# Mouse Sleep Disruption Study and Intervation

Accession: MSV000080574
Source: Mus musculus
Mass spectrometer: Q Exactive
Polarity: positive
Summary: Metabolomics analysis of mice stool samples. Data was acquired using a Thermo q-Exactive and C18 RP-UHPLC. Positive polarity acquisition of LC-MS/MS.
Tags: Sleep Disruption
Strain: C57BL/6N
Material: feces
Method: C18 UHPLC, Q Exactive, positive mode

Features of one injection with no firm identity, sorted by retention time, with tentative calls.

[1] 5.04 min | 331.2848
m_z=97.101 intensity=100 label=C7H13+
m_z=69.070 intensity=98 label=C5H9+
m_z=83.086 intensity=96 label=C6H11+
m_z=95.086 intensity=81 label=C7H11+
m_z=81.070 intensity=73 label=C6H9+
m_z=263.237 intensity=59 label=C18H31O+ (loss of CH8O3)
m_z=109.101 intensity=51 label=C8H13+
m_z=149.060 intensity=50
m_z=245.226 intensity=49 label=C18H29+ (loss of CH10O4)
m_z=111.117 intensity=45 label=C8H15+
m_z=121.101 intensity=45 label=C9H13+
m_z=208.097 intensity=40
m_z=135.117 intensity=38 label=C10H15+
m_z=149.133 intensity=35 label=C11H17+
m_z=67.055 intensity=33 label=C5H7+
m_z=107.085 intensity=32 label=C8H11+
m_z=147.117 intensity=31 label=C11H15+
m_z=123.117 intensity=31 label=C9H15+
Result: [M+H]+ of C19H38O4; a weak lead is methyl 10,18-dihydroxyoctadecanoate, COC(=O)CCCCCCCCC(O)CCCCCCCCO or something close to it. Likely class: Fatty Acyls.
Possible structures for C19H38O4 [M+H]+ (probability): methyl 9,18-dihydroxyoctadecanoate, COC(=O)CCCCCCCC(O)CCCCCCCCCO, p=0.18; methyl 10,18-dihydroxyoctadecanoate, COC(=O)CCCCCCCCC(O)CCCCCCCCO, p=0.16; methyl 9,10-dihydroxyoctadecanoate, CCCCCCCCC(O)C(O)CCCCCCCC(=O)OC, p=0.04; none of these, p=0.62

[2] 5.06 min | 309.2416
m_z=81.070 intensity=100 label=C6H9+
m_z=69.070 intensity=84 label=C5H9+
m_z=95.085 intensity=70 label=C7H11+
m_z=121.101 intensity=63 label=C9H13+
m_z=277.216 intensity=63 label=C18H29O2+ (loss of CH4O)
m_z=93.070 intensity=57 label=C7H9+
m_z=123.044 intensity=50 label=C7H7O2+
m_z=135.117 intensity=49 label=C10H15+
m_z=107.086 intensity=48 label=C8H11+
m_z=67.055 intensity=47 label=C5H7+
m_z=125.096 intensity=42 label=C8H13O+
m_z=147.117 intensity=38 label=C11H15+
m_z=79.054 intensity=33 label=C6H7+
m_z=277.180 intensity=30
m_z=133.101 intensity=29 label=C10H13+
m_z=119.086 intensity=28 label=C9H11+
m_z=83.086 intensity=28 label=C6H11+
m_z=309.241 intensity=27 label=precursor
Result: A weak lead: FA 18:3;O methyl ester, C19H32O3, [M+H]+.

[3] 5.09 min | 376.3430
m_z=177.091 intensity=100
m_z=95.086 intensity=36 label=C7H11+
m_z=81.070 intensity=36 label=C6H9+
m_z=69.070 intensity=35 label=C5H9+
m_z=91.054 intensity=35 label=C7H7+
m_z=109.101 intensity=24 label=C8H13+
m_z=57.070 intensity=23 label=C4H9+
m_z=163.076 intensity=22
m_z=137.059 intensity=22
m_z=135.117 intensity=21 label=C10H15+
m_z=67.055 intensity=21 label=C5H7+
m_z=121.101 intensity=19 label=C9H13+
m_z=217.123 intensity=18
m_z=83.086 intensity=18 label=C6H11+
m_z=107.086 intensity=17 label=C8H11+
m_z=123.044 intensity=17
m_z=97.101 intensity=16 label=C7H13+
m_z=147.116 intensity=15 label=C11H15+
Result: Likely formula C21H42O4 ([M+NH4]+, ion C21H46NO4+). This scan alone may not settle the call.

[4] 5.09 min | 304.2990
m_z=304.299 intensity=100 label=precursor
m_z=91.054 intensity=58 label=C7H7+
m_z=212.237 intensity=28 label=C14H30N+ (loss of C7H8)
m_z=58.066 intensity=21 label=C3H8N+
m_z=213.241 intensity=4
m_z=92.058 intensity=4
Result: Likely Benzododecinium, CCCCCCCCCCCC[N+](C)(C)Cc1ccccc1 or a close isomer (C21H38N, [M]+). Likely class: Benzene and substituted derivatives.
Possible structures for C21H38N [M]+ (probability): Benzododecinium, CCCCCCCCCCCC[N+](C)(C)Cc1ccccc1, p=0.83; none of these, p=0.17

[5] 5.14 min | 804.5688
m_z=131.070 intensity=100 label=C6H11O3+
m_z=59.050 intensity=98 label=C3H7O+
m_z=103.075 intensity=15 label=C5H11O2+
m_z=117.091 intensity=14 label=C6H13O2+
m_z=413.277 intensity=7
m_z=189.112 intensity=5 label=C9H17O4+
m_z=175.133 intensity=5 label=C9H19O3+
m_z=132.073 intensity=5
m_z=447.348 intensity=4
Result: Best ion formula, uncertain: C39H82NO15+.
Possible structures for C39H78O15 [M+NH4]+ (probability): CC(O)COC(C)COC(C)COC(C)COC(C)COC(C)COC(C)COC(C)COC(C)COC(C)COC(C)COC(C)COC(C)C(=O)O (in silico), p=0.11; CC(O)COC(C)COC(C)COC(C)COC(C)COC(C)COC(C)COC(C)COC(C)COC(C)COC(C)COC(C)COCCC(=O)O, p=0.06; none of these, p=0.83

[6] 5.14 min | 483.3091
m_z=483.306 intensity=100 label=precursor
m_z=333.240 intensity=26 label=C19H34NaO3+
m_z=299.257 intensity=15 label=C18H35O3+
m_z=411.326 intensity=14
m_z=155.010 intensity=8
m_z=429.338 intensity=7
m_z=334.243 intensity=7
m_z=88.040 intensity=6
m_z=419.324 intensity=6
m_z=412.330 intensity=5
m_z=95.085 intensity=5 label=C7H11+
m_z=81.070 intensity=4 label=C6H9+
m_z=69.070 intensity=4 label=C5H9+
m_z=311.258 intensity=3 label=C19H35O3+
m_z=109.101 intensity=3 label=C8H13+
m_z=71.086 intensity=3 label=C5H11+
m_z=430.338 intensity=3
m_z=89.059 intensity=3
Result: Best ion formula, uncertain: C28H44NaO5+. This scan alone may not settle the call.

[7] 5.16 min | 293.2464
m_z=81.070 intensity=100 label=C6H9+
m_z=95.086 intensity=96 label=C7H11+
m_z=67.055 intensity=69 label=C5H7+
m_z=109.101 intensity=57 label=C8H13+
m_z=123.117 intensity=28 label=C9H15+
m_z=121.101 intensity=21 label=C9H13+
m_z=147.117 intensity=18 label=C11H15+
m_z=243.211 intensity=16 label=C18H27+ (loss of CH6O2)
m_z=161.132 intensity=16 label=C12H17+
m_z=261.221 intensity=14 label=C18H29O+ (loss of CH4O)
m_z=135.117 intensity=14 label=C10H15+
m_z=93.070 intensity=14 label=C7H9+
m_z=83.086 intensity=14 label=C6H11+
m_z=107.085 intensity=12 label=C8H11+
m_z=293.246 intensity=12 label=precursor
m_z=69.070 intensity=12 label=C5H9+
m_z=133.101 intensity=12 label=C10H13+
m_z=137.132 intensity=11 label=C10H17+
Result: A weak lead: FA 18:3 methyl ester, C19H32O2, [M+H]+.
